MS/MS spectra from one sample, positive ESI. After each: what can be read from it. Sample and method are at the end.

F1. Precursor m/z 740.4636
177.1121, 42 <C8H17O4+ (*CCOCCOCCOCCO)> / 134.0885, 26 / 133.0857, 483 <C6H13O3+ (*CCOCCOCCO)> / 132.1013, 36 / 131.0696, 33
107.0700, 60 <C4H11O3+ (*OCCOCCO)> / 104.1067, 107 / 90.0627, 41 / 89.0593, 1000 <C4H9O2+ (*CCOCCO)> / 87.0437, 189 <C4H7O2+>
Interpretation: Likely HO-PEG16-OH, OCCOCCOCCOCCOCCOCCOCCOCCOCCOCCOCCOCCOCCOCCOCCOCCO (C32H66O17, [M+NH4]+). Eluted at 8.0 min.
Ranked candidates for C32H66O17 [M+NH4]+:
- HO-PEG16-OH, OCCOCCOCCOCCOCCOCCOCCOCCOCCOCCOCCOCCOCCOCCOCCOCCO 0.84
- none of these 0.16

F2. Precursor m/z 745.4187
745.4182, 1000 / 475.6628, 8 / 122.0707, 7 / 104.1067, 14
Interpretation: Ion formula probably C32H66NaO17+. This ion alone may not settle the call. Eluted at 8.0 min.

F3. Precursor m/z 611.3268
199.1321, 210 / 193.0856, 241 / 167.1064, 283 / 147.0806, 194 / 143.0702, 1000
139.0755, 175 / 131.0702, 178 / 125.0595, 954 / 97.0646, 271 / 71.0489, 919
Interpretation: Tentative formulas, best first: C28H51O14+ 0.85. The first would be C28H50O14 as [M+H]+. Under C28H51O14+: assigned ions: 199.1321 C11H19O3+, 193.0856 C11H13O3+, 167.1064 C10H15O2+, 147.0806 C10H11O+, 143.0702 C7H11O3+, 139.0755 C8H11O2+, 131.0702 C6H11O3+, 125.0595 C7H9O2+, 97.0646 C6H9O+, 71.0489 C4H7O+. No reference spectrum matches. Eluted at 4.3 min.

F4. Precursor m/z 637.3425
193.0858, 283 <C11H13O3+> / 157.0859, 281 <C8H13O3+> / 143.0701, 889 <C7H11O3+> / 139.0752, 843 <C8H11O2+> / 125.0595, 904 <C7H9O2+>
121.0645, 1000 <C8H9O+> / 97.0645, 927 <C6H9O+> / 93.0696, 844 <C7H9+> / 79.0539, 873 <C6H7+> / 71.0488, 476 <C4H7O+>
Interpretation: Ion formula probably C30H53O14+. Eluted at 5.6 min.

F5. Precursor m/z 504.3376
177.1121, 71 <C8H17O4+> / 133.0857, 635 <C6H13O3+> / 124.0867, 103 / 123.0791, 83 / 122.0710, 227
107.0699, 69 <C4H11O3+> / 104.1066, 84 / 103.0384, 62 <C4H7O3+> / 89.0594, 1000 <C4H9O2+> / 87.0436, 77 <C4H7O2+>
Interpretation: Ion C22H50NO11+, likely [M+NH4]+ of C22H46O11; structure open. Class: Organooxygen compounds. Eluted at 6.0 min.
Ranked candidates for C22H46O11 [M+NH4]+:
- CCOCCOCCOCCOCCOCCOCCOCCOCCOCCOCCO 0.10
- OCCOCCOCCOCCOCCCCOCCOCCOCCOCCOCCO 0.07
- none of these 0.83

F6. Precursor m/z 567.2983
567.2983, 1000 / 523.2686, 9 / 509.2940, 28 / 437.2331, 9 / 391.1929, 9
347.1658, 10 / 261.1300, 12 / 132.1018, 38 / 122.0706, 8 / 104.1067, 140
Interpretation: By mass alone: 132.1018 C6H14NO2+, 122.0706 C6H8N3+, 104.1067 C5H14NO+. Commonly read as 104.1067 (choline), though other structures fit. No confident formula. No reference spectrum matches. Eluted at 7.9 min.

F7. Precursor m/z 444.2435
427.1950, 112 / 311.1498, 177 / 310.1419, 335 / 147.0651, 106 <C6H11O4+> / 122.0710, 207
104.1067, 126 / 103.0751, 107 <C5H11O2+> / 103.0387, 1000 <C4H7O3+> / 89.0595, 104 <C4H9O2+> / 87.0438, 167 <C4H7O2+>
Interpretation: Ion C18H38NO11+, likely [M+NH4]+ of C18H34O11; structure open. Class: Carboxylic acids and derivatives. Eluted at 5.3 min.

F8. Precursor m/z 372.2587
327.2014, 46 <C14H31O8+> / 177.1120, 110 <C8H17O4+> / 147.0651, 38 / 133.0857, 780 <C6H13O3+> / 122.0710, 61
107.0697, 71 <C4H11O3+> / 103.0749, 36 / 103.0387, 307 <C4H7O3+> / 89.0593, 1000 <C4H9O2+> / 87.0436, 59 <C4H7O2+>
Interpretation: Ion C16H38NO8+, likely [M+NH4]+ of C16H34O8; structure open. Eluted at 4.1 min.
Ranked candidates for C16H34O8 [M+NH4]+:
- CCOCCOCCOCCOCCOCCOCCOCCO 0.30
- CCC(O)COCCOCCOCCOCCOCCOCCO 0.05
- none of these 0.65

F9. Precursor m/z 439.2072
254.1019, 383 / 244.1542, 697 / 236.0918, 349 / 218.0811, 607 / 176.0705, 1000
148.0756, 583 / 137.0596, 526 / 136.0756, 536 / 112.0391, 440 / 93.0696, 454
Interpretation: Tentative formulas, best first: C21H31N2O8+ 0.65. Under C21H31N2O8+: assigned ions: 254.1019 C12H16NO5+, 244.1542 C12H22NO4+, 236.0918 C12H14NO4+, 218.0811 C12H12NO3+, 176.0705 C10H10NO2+, 148.0756 C9H10NO+, 137.0596 C8H9O2+, 136.0756 C8H10NO+, 112.0391 C5H6NO2+, 93.0696 C7H9+. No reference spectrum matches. Eluted at 5.1 min.

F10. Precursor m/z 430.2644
177.1119, 90 <C8H17O4+> / 175.0963, 72 <C8H15O4+> / 147.0652, 104 <C6H11O4+> / 133.0858, 537 <C6H13O3+> / 131.0702, 159 <C6H11O3+>
122.0710, 59 / 104.1068, 131 / 103.0387, 1000 <C4H7O3+> / 89.0594, 615 <C4H9O2+> / 87.0438, 378 <C4H7O2+>
Interpretation: [M+NH4]+ of C18H36O10; best candidate, uncertain: CCOC(=O)COCCOCCOCCOCCOCCOCCOCCO. Eluted at 5.2 min.
Ranked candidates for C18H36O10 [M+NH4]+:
- CCOC(=O)COCCOCCOCCOCCOCCOCCOCCO 0.69
- COC(=O)CCOCCOCCOCCOCCOCCOCCOCCO 0.05
- none of these 0.26

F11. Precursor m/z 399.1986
399.1979, 956 <precursor> / 341.1563, 1000 <C15H26NaO7+> / 313.1615, 474 <C14H26NaO6+> / 122.0710, 51
Interpretation: Ion formula probably C18H32NaO8+. Eluted at 3.5 min.

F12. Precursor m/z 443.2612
443.2609, 1000 <precursor> / 345.1802, 144 / 313.1616, 764 <C14H26NaO6+> / 249.1346, 18 / 122.0710, 33
Interpretation: Ion formula probably C21H40NaO8+. This scan alone may not settle the call. Eluted at 6.2 min.

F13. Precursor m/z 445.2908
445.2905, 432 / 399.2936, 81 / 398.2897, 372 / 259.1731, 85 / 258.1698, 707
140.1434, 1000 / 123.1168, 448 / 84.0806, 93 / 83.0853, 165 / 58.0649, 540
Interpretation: By mass alone: 140.1434 C9H18N+, 123.1168 C9H15+, 84.0806 C5H10N+, 83.0853 C6H11+, 58.0649 C3H8N+. Tentative formulas, best first: C22H41N2O7+ 0.44. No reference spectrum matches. Eluted at 8.0 min.

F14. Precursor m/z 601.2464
601.2477, 98 <precursor> / 442.2112, 197 <C19H32N5O5S+> / 412.1465, 82 / 358.1357, 90 / 321.1474, 85
281.1066, 70 / 261.1266, 174 / 167.0927, 124 <C7H11N4O+> / 122.0711, 1000 <C6H8N3+> / 115.0211, 95 <C5H7OS+>
Interpretation: Ion formula probably C25H41N6O7S2+. Eluted at 5.6 min.

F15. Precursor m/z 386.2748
386.2705, 143 <precursor> / 283.1744, 208 <C12H27O7+> / 177.1125, 195 <C8H17O4+> / 147.1016, 114 <C7H15O3+> / 133.0858, 989 <C6H13O3+>
103.0752, 461 <C5H11O2+> / 103.0387, 90 <C4H7O3+> / 89.0594, 1000 <C4H9O2+> / 87.0439, 187 <C4H7O2+> / 59.0496, 133 <C3H7O+>
Interpretation: Ion formula probably C17H40NO8+. Eluted at 5.7 min.

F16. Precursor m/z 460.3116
442.2953, 296 / 325.1538, 506 / 321.1805, 628 / 143.1063, 505 <C8H15O2+> / 133.0859, 635 <C6H13O3+>
104.1067, 289 / 99.0800, 361 <C6H11O+> / 89.0594, 1000 <C4H9O2+> / 87.0440, 241 <C4H7O2+> / 81.0695, 274 <C6H9+>
Interpretation: Composition C20H46NO10+; not identified further. Class: Organooxygen compounds. This scan alone may not settle the call. Eluted at 7.6 min.

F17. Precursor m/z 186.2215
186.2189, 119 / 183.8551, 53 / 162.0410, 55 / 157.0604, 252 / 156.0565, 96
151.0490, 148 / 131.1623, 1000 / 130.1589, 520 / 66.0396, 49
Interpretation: Composition C12H28N+; not identified further. Much of the strong signal is not assigned to this ion. Eluted at 6.4 min.

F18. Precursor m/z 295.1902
277.1531, 190 / 239.1274, 265 <C13H19O4+> / 221.1167, 1000 <C13H17O3+> / 203.1060, 181 / 193.1217, 418 <C12H17O2+>
175.1113, 376 <C12H15O+> / 167.0926, 354 / 139.1113, 263 <C9H15O+> / 101.0230, 375 <C4H5O3+> / 85.0281, 478 <C4H5O2+>
Interpretation: Ion C17H27O4+, likely [M+H]+ of C17H26O4; structure open. Eluted at 3.5 min.

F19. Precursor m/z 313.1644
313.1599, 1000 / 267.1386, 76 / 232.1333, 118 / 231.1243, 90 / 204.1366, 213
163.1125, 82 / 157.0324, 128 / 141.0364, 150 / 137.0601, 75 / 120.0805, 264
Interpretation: By mass alone: 137.0601 C8H9O2+, 120.0805 C8H10N+. Commonly read as 120.0805 (phenylalanine immonium), though other structures fit. No confident formula. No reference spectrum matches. Eluted at 5.6 min.

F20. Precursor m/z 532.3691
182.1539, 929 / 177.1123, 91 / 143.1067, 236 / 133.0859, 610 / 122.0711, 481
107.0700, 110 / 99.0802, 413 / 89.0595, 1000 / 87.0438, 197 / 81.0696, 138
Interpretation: By mass alone: 143.1067 C8H15O2+, 133.0859 C6H13O3+, 122.0711 C6H8N3+, 107.0700 C4H11O3+, 99.0802 C6H11O+, 89.0595 C4H9O2+, 87.0438 C4H7O2+, 81.0696 C6H9+. Commonly read as 133.0859 (polyethylene glycol unit), 89.0595 (polyethylene glycol unit), though other structures fit. No confident formula. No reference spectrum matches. Eluted at 7.8 min.

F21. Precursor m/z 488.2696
147.0649, 96 <C6H11O4+> / 133.0859, 101 <C6H13O3+> / 132.1022, 40 / 131.0702, 65 <C6H11O3+> / 122.0711, 99
104.1068, 137 / 103.0751, 83 <C5H11O2+> / 103.0388, 1000 <C4H7O3+> / 89.0594, 92 <C4H9O2+> / 87.0438, 222 <C4H7O2+>
Interpretation: Ion C20H42NO12+, likely [M+NH4]+ of C20H38O12; structure open. Eluted at 5.8 min.
Ranked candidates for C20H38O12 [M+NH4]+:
- CCOC(=O)COCCOCCOCCOCCOCCOCCOCCOCC(=O)O (in silico) 0.15
- COC(=O)CCOCCOCCOCCOCCOCCOCCOCCOCC(=O)O 0.13
- COC(=O)COCCOCCOCCOCCOCCOCCOCCOCC(=O)OC 0.04
- CC(=O)OCCOCCOCCOCCOCCOCCOCCOCCOCC(=O)O 0.03
- none of these 0.65

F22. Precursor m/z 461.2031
461.2023, 1000 <precursor> / 444.1754, 109 <C22H26N3O7+> / 443.1919, 227 <C22H27N4O6+> / 401.1700, 128 <C21H25N2O6+> / 400.1861, 50 <C21H26N3O5+>
375.1909, 93 <C20H27N2O5+> / 363.1910, 79 <C19H27N2O5+> / 339.1436, 56 / 327.1446, 124 / 326.1367, 127
Interpretation: Ion C22H29N4O7+, likely [M+H]+ of C22H28N4O7; structure open. Eluted at 7.9 min.

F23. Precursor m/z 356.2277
199.1078, 221 / 177.0773, 92 / 147.1014, 270 <C7H15O3+> / 133.0855, 157 <C6H13O3+> / 103.0751, 1000 <C5H11O2+>
103.0388, 680 <C4H7O3+> / 91.0575, 111 / 89.0595, 163 <C4H9O2+> / 87.0439, 117 <C4H7O2+> / 59.0497, 205 <C3H7O+>
Interpretation: Ion formula probably C15H34NO8+. Eluted at 5.0 min.
Ranked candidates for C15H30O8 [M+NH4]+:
- CCOC(=O)COCCOCCOCCOCCOCCOC 0.07
- COCCOCCOCCOCCOCCOCCC(=O)OC 0.03
- none of these 0.90

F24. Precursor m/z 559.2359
429.1725, 545 <C17H29N6O3S2+> / 412.1461, 331 <C17H26N5O3S2+> / 358.1361, 125 / 270.1377, 409 / 263.0879, 191
253.1115, 131 <C11H17N4OS+> / 167.0924, 165 <C7H11N4O+> / 149.0736, 440 <C5H13N2OS+> / 122.0709, 1000 <C6H8N3+> / 115.0208, 115 <C5H7OS+>
Interpretation: Ion C23H39N6O6S2+, likely [M+H]+ of C23H38N6O6S2; structure open. Eluted at 3.6 min.
Ranked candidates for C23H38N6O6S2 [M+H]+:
- CC(=C(CCO)SSCCNC(=O)CCNC(=O)C(O)C(C)(C)CO)N(C=O)Cc1cnc(C)nc1N (in silico) 0.10
- none of these 0.90

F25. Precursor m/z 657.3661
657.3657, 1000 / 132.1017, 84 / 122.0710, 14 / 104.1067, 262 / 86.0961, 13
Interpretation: Ion formula probably C28H58NaO15+. This ion alone may not settle the call. Eluted at 7.5 min.

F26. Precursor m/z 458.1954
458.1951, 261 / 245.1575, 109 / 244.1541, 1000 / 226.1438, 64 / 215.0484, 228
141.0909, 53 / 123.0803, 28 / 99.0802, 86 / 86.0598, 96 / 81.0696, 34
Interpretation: Tentative formulas, best first: C20H32N3O7S+ 0.60. The first would be C20H31N3O7S as [M+H]+. Under C20H32N3O7S+: main product ions: 244.1541 C12H22NO4+, 226.1438 C12H20NO3+, 141.0909 C8H13O2+, 99.0802 C6H11O+, 86.0598 C4H8NO+. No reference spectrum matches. Eluted at 4.8 min.

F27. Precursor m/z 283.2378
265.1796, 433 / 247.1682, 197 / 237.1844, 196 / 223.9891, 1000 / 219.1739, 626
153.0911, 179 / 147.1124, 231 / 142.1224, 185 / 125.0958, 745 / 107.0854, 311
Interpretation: By mass alone: 153.0911 C9H13O2+, 147.1124 C6H15N2O2+, 142.1224 C8H16NO+, 125.0958 C8H13O+, 107.0854 C8H11+. No confident formula. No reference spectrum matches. Eluted at 6.1 min.

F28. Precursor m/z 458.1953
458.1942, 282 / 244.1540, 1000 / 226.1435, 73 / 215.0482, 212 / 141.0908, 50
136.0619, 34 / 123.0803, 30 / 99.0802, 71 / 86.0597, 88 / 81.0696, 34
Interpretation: Tentative formulas, best first: C28H28NO5+ 0.65; C20H32N3O7S+ 0.33. The first would be C28H27NO5 as [M+H]+. Under C28H28NO5+: peaks explained: 226.1435 C12H20NO3+, 141.0908 C8H13O2+, 99.0802 C6H11O+, 86.0597 C4H8NO+. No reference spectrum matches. Eluted at 4.5 min.

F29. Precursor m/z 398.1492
398.1489, 30 <precursor> / 267.1096, 111 / 266.1067, 1000 <C11H16N5OS+ (*n1cnc2c(NCC=C(C)CO)nc(SC)nc21)> / 248.0963, 156 <C11H14N5S+> / 231.0697, 25
183.0534, 23 / 182.0494, 467 <C6H8N5S+>
Interpretation: Likely 2-Methylthioribosyl-trans-zeatin, CSc1nc(NCC=C(C)CO)c2ncn(C3OC(CO)C(O)C3O)c2n1 (C16H23N5O5S, [M+H]+). Eluted at 7.7 min.
Ranked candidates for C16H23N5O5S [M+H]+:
- 2-Methylthioribosyl-trans-zeatin, CSc1nc(NCC=C(C)CO)c2ncn(C3OC(CO)C(O)C3O)c2n1 0.71
- none of these 0.29

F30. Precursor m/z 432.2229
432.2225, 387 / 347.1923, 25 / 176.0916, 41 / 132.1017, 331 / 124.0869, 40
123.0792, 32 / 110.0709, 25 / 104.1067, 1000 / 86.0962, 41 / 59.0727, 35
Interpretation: By mass alone: 132.1017 C6H14NO2+, 104.1067 C5H14NO+. Commonly read as 104.1067 (choline), though other structures fit. No confident formula. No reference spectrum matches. Eluted at 3.9 min.

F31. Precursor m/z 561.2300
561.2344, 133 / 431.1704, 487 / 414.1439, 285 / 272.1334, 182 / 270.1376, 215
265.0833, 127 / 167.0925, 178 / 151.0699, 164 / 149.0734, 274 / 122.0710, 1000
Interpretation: By mass alone: 167.0925 C7H11N4O+, 122.0710 C6H8N3+. No confident formula. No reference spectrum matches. Eluted at 3.9 min.

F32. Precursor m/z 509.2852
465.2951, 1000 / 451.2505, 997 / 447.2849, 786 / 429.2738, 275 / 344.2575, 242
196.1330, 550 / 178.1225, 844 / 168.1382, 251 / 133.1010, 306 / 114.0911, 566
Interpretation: Precursor loses CO2 to 465.2951. By mass alone: 168.1382 C10H18NO+, 133.1010 C10H13+, 114.0911 C6H12NO+. No confident formula. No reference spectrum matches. Eluted at 7.3 min.

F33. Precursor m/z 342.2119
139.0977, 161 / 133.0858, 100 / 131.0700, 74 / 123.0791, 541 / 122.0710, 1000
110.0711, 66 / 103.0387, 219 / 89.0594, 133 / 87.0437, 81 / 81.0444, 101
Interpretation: By mass alone: 139.0977 C6H11N4+, 133.0858 C6H13O3+, 131.0700 C6H11O3+, 122.0710 C6H8N3+, 110.0711 C5H8N3+, 103.0387 C4H7O3+, 89.0594 C4H9O2+, 87.0437 C4H7O2+, 81.0444 C4H5N2+. No confident formula. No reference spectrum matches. Eluted at 3.4 min.

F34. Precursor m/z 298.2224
280.1910, 211 / 253.1648, 210 <C11H25O6+> / 197.1166, 243 / 152.0564, 120 / 147.1016, 300 <C7H15O3+>
133.0860, 439 <C6H13O3+> / 122.0712, 166 / 103.0752, 1000 <C5H11O2+> / 89.0595, 584 <C4H9O2+> / 59.0489, 280 <C3H7O+>
Interpretation: Ion C13H32NO6+, likely [M+NH4]+ of C13H28O6; structure open. Eluted at 4.3 min.

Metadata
Sample origin: Ostreopsis
MS platform: LTQ Orbitrap Elite
Study design: Non-targeted LC-MS/MS of the exometabolome of an Ostreopsis dinoflagellate culture. Supernatant was extracted on PPL cartridges at pH 2 and pH 8 and compared with blanks and a palytoxin standard.
Run details: extract: PPL solid phase extraction at pH 8; material: culture supernatant
Study: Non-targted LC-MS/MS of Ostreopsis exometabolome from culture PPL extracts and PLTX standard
